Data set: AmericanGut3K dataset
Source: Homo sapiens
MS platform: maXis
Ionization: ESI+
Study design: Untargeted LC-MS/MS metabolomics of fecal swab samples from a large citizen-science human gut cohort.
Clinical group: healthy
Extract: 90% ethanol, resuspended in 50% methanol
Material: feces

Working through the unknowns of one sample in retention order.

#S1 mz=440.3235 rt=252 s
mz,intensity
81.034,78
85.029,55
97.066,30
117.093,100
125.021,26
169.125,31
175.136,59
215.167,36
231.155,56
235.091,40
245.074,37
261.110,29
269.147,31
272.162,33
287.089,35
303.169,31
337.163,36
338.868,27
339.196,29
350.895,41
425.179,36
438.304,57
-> Small ions: 85.029 C4H5O2+, 81.034 C5H5O+.

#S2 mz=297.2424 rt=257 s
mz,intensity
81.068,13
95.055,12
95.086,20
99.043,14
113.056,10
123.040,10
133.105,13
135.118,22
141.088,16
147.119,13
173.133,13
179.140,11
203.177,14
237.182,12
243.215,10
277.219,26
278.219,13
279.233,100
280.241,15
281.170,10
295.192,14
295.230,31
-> Ion formula C18H33O3+; adduct and structure open. A better scan would help confirm this.

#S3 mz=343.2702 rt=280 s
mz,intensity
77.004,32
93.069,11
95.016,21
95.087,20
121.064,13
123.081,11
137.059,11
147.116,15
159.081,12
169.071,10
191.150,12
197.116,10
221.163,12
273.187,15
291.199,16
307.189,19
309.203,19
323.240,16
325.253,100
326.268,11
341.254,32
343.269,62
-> Small ions: 123.081 C8H11O+.

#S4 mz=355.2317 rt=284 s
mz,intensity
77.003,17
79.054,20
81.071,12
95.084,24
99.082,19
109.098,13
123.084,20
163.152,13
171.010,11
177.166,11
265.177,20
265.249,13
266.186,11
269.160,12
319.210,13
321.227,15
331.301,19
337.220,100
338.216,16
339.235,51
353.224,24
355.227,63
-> Losses from the precursor: H2O to 337.220, 2 H2O to 319.210. Tentative formulas, best first: C16H35O8+ (44% of fragment height); C20H35O3S+ (40% of fragment height). Top candidate: [M+H]+ of C16H34O8. Assuming C16H35O8+: fragment formulas: 337.220 C16H33O7+, 319.210 C16H31O6+, 269.160 C11H25O7+, 81.071 C6H9+, 79.054 C6H7+.

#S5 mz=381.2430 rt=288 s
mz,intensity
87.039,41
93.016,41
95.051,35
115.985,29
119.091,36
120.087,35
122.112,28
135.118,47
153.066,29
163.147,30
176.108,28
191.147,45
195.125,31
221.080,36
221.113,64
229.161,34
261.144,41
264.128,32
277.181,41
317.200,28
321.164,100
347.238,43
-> Small ions: 135.118 C10H15+.

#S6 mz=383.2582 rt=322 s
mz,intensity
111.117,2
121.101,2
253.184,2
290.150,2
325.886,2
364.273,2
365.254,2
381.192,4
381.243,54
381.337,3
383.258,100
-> Ion formula probably C25H35O3+.

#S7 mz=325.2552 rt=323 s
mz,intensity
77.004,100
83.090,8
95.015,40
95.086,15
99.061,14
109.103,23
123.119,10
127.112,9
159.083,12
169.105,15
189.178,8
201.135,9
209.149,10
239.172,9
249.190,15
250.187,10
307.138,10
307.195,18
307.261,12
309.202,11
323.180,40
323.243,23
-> Small ions: 95.086 C7H11+.

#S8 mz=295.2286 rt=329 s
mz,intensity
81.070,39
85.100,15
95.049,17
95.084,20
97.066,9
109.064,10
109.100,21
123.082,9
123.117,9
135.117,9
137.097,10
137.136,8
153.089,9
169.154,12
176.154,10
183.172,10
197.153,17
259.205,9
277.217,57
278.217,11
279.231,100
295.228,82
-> Ion formula probably C18H31O3+.
Annotated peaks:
- m/z 81.070 C6H9+
- m/z 95.049 C6H7O+
- m/z 95.084 C7H11+
- m/z 109.064 C7H9O+ loss of C11H22O2
- m/z 109.100 C8H13+ loss of C10H18O3
- m/z 123.117 C9H15+ loss of C9H16O3
- m/z 135.117 C10H15+ loss of C8H16O3
- m/z 137.097 C9H13O+ loss of C9H18O2
- m/z 176.154 C13H20+•
- m/z 197.153 C12H21O2+ loss of C6H10O
- m/z 259.205 C18H27O+ loss of 2 H2O
- m/z 277.217 C18H29O2+ loss of H2O
- m/z 295.228 C18H31O3+ (precursor)

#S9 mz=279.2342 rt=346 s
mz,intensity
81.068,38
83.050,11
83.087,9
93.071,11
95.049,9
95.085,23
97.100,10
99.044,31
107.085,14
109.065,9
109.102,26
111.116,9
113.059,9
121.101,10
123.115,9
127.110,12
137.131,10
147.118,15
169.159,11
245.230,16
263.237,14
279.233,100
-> Small ions: 169.159 C11H21O+.

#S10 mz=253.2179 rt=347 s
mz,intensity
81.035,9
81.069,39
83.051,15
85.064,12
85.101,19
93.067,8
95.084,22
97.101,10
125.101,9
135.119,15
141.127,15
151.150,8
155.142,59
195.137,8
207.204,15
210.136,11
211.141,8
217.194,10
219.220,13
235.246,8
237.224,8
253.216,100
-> Ion formula C16H29O2+; adduct and structure open. A better scan would help confirm this.

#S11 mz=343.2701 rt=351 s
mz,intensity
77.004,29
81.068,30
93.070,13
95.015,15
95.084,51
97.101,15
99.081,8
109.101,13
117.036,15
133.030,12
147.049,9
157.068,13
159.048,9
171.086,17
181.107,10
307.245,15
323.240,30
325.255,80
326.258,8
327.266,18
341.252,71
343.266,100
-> Small ions: 171.086 C6H11N4O2+, 109.101 C8H13+, 97.101 C7H13+, 93.070 C7H9+.

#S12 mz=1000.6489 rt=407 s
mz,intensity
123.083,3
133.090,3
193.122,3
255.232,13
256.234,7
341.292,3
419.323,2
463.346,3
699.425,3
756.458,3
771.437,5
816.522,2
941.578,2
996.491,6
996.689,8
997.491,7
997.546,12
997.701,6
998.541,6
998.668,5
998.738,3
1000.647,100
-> Losses from the precursor: C3H9N to 941.578.

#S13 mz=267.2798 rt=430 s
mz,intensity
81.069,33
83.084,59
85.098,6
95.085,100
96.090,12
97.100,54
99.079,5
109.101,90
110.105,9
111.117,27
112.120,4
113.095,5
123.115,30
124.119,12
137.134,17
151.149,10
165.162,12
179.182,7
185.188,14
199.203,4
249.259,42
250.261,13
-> Ion formula probably C17H35N2+.
Annotated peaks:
- m/z 81.069 C6H9+ loss of C11H26N2
- m/z 83.084 C6H11+ loss of C11H24N2
- m/z 95.085 C7H11+ loss of C10H24N2
- m/z 97.100 C7H13+ loss of C10H22N2
- m/z 109.101 C8H13+ loss of C9H22N2
- m/z 111.117 C8H15+ loss of C9H20N2
- m/z 151.149 C11H19+ loss of C6H16N2

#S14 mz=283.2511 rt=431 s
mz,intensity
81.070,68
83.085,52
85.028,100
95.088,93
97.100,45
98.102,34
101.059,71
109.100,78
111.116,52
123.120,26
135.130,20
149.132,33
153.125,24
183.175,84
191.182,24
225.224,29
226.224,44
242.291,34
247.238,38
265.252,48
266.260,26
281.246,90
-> Small ions: 83.085 C6H11+, 81.070 C6H9+.

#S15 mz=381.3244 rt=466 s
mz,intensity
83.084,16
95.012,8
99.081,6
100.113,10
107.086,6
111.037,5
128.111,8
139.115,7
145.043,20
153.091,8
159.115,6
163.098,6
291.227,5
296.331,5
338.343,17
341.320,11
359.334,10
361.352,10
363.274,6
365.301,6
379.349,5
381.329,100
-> Small ions: 107.086 C8H11+, 100.113 C6H14N+, 99.081 C6H11O+, 95.012 C5H3O2+.

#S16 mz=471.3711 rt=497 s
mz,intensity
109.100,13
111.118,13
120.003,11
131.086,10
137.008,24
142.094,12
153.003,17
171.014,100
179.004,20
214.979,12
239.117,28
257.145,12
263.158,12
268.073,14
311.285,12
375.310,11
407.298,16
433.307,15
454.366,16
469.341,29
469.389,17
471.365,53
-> Small ions: 131.086 C10H11+.

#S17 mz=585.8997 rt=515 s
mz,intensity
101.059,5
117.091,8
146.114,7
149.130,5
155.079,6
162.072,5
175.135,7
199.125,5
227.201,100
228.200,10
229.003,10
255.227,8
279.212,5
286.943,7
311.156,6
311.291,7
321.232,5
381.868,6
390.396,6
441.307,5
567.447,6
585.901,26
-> Small ions: 117.091 C6H13O2+.

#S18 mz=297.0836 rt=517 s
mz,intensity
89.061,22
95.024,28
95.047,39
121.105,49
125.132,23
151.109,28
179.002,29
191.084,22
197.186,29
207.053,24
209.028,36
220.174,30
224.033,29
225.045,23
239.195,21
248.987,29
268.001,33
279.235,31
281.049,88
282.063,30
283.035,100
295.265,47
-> Small ions: 95.024 C4H3N2O+.
